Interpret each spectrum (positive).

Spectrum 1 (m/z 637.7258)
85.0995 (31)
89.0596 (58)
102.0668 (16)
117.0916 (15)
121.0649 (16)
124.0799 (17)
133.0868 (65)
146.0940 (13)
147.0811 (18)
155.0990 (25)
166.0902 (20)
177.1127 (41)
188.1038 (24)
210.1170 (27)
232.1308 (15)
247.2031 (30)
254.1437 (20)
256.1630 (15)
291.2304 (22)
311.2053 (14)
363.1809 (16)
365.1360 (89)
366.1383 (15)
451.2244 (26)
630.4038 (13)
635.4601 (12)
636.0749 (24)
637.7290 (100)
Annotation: Small ions: 121.0649 C8H9O+, 117.0916 C6H13O2+, 89.0596 C4H9O2+. Often a marker: 89.0596 (polyethylene glycol unit); isomers are possible. Retention 364 s.

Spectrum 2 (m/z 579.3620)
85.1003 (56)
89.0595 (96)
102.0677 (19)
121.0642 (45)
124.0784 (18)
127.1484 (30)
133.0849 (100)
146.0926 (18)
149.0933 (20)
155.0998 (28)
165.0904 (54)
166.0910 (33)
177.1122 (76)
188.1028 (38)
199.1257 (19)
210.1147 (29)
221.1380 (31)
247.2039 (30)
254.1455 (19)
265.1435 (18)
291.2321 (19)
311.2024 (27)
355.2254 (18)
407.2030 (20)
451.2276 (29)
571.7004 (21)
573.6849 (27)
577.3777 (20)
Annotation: Small ions: 127.1484 C9H19+, 89.0595 C4H9O2+, 85.1003 C6H13+. Often a marker: 89.0595 (polyethylene glycol unit); isomers are possible. Retention 365 s.

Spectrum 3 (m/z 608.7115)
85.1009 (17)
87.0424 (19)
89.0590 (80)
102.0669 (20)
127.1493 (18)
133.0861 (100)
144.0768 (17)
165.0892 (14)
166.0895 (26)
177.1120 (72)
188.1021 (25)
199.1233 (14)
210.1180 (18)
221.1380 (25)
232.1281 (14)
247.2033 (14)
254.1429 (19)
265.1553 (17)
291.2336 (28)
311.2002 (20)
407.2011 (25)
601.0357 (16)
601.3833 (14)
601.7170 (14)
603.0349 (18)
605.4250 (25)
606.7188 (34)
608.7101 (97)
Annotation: Small ions: 133.0861 C6H13O3+, 89.0590 C4H9O2+, 85.1009 C6H13+. Often a marker: 133.0861 (polyethylene glycol unit), 89.0590 (polyethylene glycol unit); isomers are possible. Retention 365 s.

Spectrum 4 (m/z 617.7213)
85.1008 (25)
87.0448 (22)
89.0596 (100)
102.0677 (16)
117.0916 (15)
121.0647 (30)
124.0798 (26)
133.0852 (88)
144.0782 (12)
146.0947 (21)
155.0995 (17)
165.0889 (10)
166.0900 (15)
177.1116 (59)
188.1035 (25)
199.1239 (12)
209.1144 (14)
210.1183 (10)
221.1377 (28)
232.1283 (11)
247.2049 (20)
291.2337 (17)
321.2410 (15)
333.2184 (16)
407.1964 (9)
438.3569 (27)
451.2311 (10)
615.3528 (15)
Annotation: Small ions: 117.0916 C6H13O2+, 89.0596 C4H9O2+, 87.0448 C4H7O2+, 85.1008 C6H13+. Often a marker: 89.0596 (polyethylene glycol unit); isomers are possible. Retention 364 s.

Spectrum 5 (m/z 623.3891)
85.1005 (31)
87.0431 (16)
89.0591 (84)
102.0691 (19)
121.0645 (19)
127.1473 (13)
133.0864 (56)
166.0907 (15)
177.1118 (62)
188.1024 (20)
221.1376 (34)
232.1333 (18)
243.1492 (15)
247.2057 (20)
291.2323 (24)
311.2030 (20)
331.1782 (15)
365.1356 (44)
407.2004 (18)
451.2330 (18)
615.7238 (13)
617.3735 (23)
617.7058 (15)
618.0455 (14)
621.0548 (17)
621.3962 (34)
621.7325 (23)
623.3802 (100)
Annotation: Tentative formulas, best first: C33H55N2O9+ 0.10. Small ions: 133.0864 C6H13O3+, 127.1473 C9H19+, 89.0591 C4H9O2+, 87.0431 C4H7O2+, 85.1005 C6H13+. Often a marker: 133.0864 (polyethylene glycol unit), 89.0591 (polyethylene glycol unit); isomers are possible. Retention 364 s.

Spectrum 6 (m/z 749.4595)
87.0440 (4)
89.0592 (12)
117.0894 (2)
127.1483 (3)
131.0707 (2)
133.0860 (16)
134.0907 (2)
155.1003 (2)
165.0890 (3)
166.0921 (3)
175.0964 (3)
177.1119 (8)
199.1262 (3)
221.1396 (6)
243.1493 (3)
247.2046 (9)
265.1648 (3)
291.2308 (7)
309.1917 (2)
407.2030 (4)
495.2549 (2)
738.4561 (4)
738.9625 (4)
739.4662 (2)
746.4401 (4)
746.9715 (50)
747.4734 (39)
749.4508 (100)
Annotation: Small ions: 133.0860 C6H13O3+, 127.1483 C9H19+, 89.0592 C4H9O2+, 87.0440 C4H7O2+. Often a marker: 133.0860 (polyethylene glycol unit), 89.0592 (polyethylene glycol unit); isomers are possible. Retention 367 s.

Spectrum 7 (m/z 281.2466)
81.0676 (15)
83.0861 (51) C6H11+
93.0708 (11)
97.1013 (53) C7H13+
109.1028 (14)
111.1172 (44) C8H15+
123.1176 (13) C9H15+
125.0972 (8)
125.1308 (13)
133.1003 (19) C10H13+
135.1143 (9)
139.1142 (10)
147.1193 (16)
149.1311 (14)
151.1121 (14) C10H15O+
165.1264 (11) C11H17O+
169.1233 (10)
175.1461 (16)
179.1428 (27) C12H19O+
193.1553 (12)
207.1712 (16)
211.1707 (14)
219.2050 (8)
221.2270 (18) C16H29+
245.2266 (49) C18H29+
263.2363 (100) C18H31O+
264.2430 (11)
281.2466 (22) C18H33O2+ precursor
Annotation: Ion C18H33O2+, likely [M+H]+ of C18H32O2; structure open. Class: Fatty Acyls. Retention 363 s.

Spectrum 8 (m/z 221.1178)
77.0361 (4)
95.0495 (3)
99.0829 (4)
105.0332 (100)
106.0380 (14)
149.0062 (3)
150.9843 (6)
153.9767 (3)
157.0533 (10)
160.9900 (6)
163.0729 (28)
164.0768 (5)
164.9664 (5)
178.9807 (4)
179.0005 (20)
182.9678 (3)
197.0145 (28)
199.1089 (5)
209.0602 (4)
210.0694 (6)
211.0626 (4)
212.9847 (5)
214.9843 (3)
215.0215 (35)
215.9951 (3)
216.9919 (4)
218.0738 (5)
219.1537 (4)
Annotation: Ion C13H17O3+, likely [M+H]+ of C13H16O3; structure open. Some main peaks are unassigned, so the spectrum may be mixed. Retention 362 s.

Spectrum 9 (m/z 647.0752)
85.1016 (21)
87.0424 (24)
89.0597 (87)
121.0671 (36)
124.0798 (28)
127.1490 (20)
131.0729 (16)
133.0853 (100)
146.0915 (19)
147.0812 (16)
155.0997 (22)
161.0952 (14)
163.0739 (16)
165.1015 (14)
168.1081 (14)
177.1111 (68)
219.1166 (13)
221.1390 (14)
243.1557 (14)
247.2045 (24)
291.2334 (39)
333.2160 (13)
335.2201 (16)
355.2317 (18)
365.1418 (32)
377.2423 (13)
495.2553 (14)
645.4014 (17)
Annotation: Small ions: 146.0915 C5H12N3O2+, 89.0597 C4H9O2+, 85.1016 C6H13+. Often a marker: 89.0597 (polyethylene glycol unit); isomers are possible. Retention 363 s.

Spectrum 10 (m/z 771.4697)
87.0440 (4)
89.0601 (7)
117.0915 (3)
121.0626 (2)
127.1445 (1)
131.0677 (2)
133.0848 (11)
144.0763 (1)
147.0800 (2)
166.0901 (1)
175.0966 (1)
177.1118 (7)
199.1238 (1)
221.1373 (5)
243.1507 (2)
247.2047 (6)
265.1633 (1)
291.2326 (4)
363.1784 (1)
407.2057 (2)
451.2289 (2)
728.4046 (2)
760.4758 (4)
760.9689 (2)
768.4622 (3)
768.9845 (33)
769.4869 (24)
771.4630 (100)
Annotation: Small ions: 117.0915 C6H13O2+, 89.0601 C4H9O2+, 87.0440 C4H7O2+. Often a marker: 89.0601 (polyethylene glycol unit); isomers are possible. Retention 366 s.

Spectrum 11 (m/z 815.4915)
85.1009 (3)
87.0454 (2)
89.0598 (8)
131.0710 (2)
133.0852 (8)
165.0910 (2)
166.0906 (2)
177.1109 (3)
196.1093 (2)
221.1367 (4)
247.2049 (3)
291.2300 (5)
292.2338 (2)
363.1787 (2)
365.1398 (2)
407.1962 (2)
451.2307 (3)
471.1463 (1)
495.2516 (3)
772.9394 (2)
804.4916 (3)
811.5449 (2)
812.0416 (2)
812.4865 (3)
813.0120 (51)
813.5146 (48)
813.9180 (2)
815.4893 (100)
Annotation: Small ions: 89.0598 C4H9O2+, 85.1009 C6H13+. Often a marker: 89.0598 (polyethylene glycol unit); isomers are possible. Retention 367 s.

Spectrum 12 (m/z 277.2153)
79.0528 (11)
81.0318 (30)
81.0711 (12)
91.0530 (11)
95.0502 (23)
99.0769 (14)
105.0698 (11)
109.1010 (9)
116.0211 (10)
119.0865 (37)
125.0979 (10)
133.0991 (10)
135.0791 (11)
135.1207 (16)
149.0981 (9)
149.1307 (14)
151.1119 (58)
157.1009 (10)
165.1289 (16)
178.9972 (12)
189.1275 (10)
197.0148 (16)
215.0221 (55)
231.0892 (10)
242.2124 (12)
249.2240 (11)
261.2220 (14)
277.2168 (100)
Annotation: Best ion formula, uncertain: C18H29O2+. Retention 361 s.

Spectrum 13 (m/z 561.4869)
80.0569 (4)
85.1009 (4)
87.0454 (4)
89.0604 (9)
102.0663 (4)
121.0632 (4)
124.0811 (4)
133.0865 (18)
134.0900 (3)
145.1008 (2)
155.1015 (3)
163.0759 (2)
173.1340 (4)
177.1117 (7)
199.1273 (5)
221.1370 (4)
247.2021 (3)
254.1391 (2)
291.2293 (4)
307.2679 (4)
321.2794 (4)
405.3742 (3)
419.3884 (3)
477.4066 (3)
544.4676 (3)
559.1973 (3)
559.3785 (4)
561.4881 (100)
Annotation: Best ion formula, uncertain: C36H65O4+. Retention 363 s.

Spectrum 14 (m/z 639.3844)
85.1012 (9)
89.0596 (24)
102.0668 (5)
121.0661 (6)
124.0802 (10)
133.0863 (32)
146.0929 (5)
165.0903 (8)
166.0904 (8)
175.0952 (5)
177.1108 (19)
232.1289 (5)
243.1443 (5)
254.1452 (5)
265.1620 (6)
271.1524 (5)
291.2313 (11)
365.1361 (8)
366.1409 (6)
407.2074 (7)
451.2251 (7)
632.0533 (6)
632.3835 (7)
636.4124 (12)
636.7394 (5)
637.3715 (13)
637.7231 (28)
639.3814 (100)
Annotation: Small ions: 133.0863 C6H13O3+, 89.0596 C4H9O2+, 85.1012 C6H13+. Often a marker: 133.0863 (polyethylene glycol unit), 89.0596 (polyethylene glycol unit); isomers are possible. Retention 364 s.

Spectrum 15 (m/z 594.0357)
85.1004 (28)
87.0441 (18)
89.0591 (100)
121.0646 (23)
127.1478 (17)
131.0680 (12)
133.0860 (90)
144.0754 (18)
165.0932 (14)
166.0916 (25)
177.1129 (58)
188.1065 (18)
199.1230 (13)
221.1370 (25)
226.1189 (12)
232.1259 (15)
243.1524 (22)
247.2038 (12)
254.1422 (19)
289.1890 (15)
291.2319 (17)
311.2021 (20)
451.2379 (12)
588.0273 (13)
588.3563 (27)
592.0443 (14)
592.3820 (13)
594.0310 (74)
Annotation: Small ions: 133.0860 C6H13O3+, 127.1478 C9H19+, 89.0591 C4H9O2+, 87.0441 C4H7O2+, 85.1004 C6H13+. Often a marker: 133.0860 (polyethylene glycol unit), 89.0591 (polyethylene glycol unit); isomers are possible. Retention 365 s.

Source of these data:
Sample origin: Homo sapiens
Mass spectrometer: maXis
Study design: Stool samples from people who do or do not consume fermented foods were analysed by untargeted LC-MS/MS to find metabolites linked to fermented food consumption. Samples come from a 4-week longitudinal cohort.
Material: feces
Dataset: Danone fermentation study
